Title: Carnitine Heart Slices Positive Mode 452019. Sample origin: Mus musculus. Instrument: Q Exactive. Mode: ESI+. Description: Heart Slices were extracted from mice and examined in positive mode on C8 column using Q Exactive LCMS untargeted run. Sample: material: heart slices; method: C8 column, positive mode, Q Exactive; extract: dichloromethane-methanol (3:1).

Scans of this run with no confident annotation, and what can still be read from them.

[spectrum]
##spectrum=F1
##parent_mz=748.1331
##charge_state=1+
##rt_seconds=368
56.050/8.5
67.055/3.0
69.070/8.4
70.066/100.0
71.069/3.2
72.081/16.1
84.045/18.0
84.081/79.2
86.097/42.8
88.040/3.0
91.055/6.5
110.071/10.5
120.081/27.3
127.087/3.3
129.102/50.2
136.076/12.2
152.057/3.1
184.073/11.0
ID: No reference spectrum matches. Formula: undetermined. By mass alone: 120.081 C8H10N+, 110.071 C5H8N3+, 91.055 C7H7+, 86.097 C5H12N+, 84.081 C5H10N+, 84.045 C4H6NO+, 72.081 C4H10N+, 70.066 C4H8N+, 69.070 C5H9+, 56.050 C3H6N+. Commonly read as 120.081 (phenylalanine immonium), 84.081 (lysine or pipecolate immonium), 84.045 (glutamate or glutamine fragment), though other structures fit.

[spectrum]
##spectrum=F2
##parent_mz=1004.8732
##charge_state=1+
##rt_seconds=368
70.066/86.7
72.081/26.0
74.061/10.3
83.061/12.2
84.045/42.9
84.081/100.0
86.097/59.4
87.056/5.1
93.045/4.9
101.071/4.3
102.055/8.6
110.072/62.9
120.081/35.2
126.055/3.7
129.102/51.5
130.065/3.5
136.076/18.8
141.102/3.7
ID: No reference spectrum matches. Formula: undetermined. By mass alone: 120.081 C8H10N+, 110.072 C5H8N3+, 102.055 C4H8NO2+, 87.056 C3H7N2O+, 86.097 C5H12N+, 84.081 C5H10N+, 84.045 C4H6NO+, 83.061 C4H7N2+, 74.061 C3H8NO+, 72.081 C4H10N+, 70.066 C4H8N+. Commonly read as 120.081 (phenylalanine immonium), 110.072 (histidine immonium), 84.081 (lysine or pipecolate immonium), though other structures fit.

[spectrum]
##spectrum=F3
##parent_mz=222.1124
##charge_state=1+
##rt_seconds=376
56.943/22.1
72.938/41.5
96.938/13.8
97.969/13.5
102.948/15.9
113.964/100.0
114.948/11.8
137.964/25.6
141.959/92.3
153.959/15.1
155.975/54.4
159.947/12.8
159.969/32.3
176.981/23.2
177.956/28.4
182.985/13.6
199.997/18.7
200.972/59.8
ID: Ion formula probably C12H16NO3+. The call may need more than this one scan. Much of the strong signal is not assigned to this ion.

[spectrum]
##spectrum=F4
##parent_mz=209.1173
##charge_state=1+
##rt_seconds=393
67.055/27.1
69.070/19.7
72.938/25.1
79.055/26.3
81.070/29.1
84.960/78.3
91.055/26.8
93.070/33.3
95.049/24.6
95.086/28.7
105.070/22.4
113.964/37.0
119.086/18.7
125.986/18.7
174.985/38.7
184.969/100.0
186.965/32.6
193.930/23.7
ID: Ion formula probably C12H17O3+. The call may need more than this one scan. Much of the strong signal is not assigned to this ion.

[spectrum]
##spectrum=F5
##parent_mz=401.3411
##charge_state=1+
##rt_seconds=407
55.055/8.2 <C4H7+>
67.055/6.4 <C5H7+>
69.070/13.9 <C5H9+>
71.086/14.1 <C5H11+>
81.070/29.0 <C6H9+>
83.086/9.1 <C6H11+>
84.960/23.7
93.070/9.4 <C7H9+>
95.086/30.3 <C7H11+>
96.089/6.6
107.086/10.7 <C8H11+>
109.101/6.0 <C8H13+>
119.085/7.3 <C9H11+>
208.883/7.4
216.890/8.0
232.927/12.5
344.812/6.1
401.342/100.0 <C27H45O2+ (precursor)>
ID: Likely formula C27H44O2 ([M+H]+, ion C27H45O2+).
Candidates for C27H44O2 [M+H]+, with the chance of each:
  7-Oxocholesterol, CC(C)CCCC(C)C1CCC2C3C(=O)C=C4CC(O)CCC4(C)C3CCC12C: 13%
  25-epoxycholesterol, CC(CCC1OC1(C)C)C1CCC2C3CC=C4CC(O)CCC4(C)C3CCC12C: 9%
  CC(C)CCCC(C)C1CCC2C3C=CC45OC4C(O)CCC5(C)C3CCC12C: 7%
  CC(C)CCCC(C)C1CCC2C3CC(=O)C4C(=O)CCCC4(C)C3CCC12C: 6%
  5alpha-Cholestane-3,6-dione, CC(C)CCCC(C)C1CCC2C3CC(=O)C4CC(=O)CCC4(C)C3CCC12C: 3%
  not listed: 62%
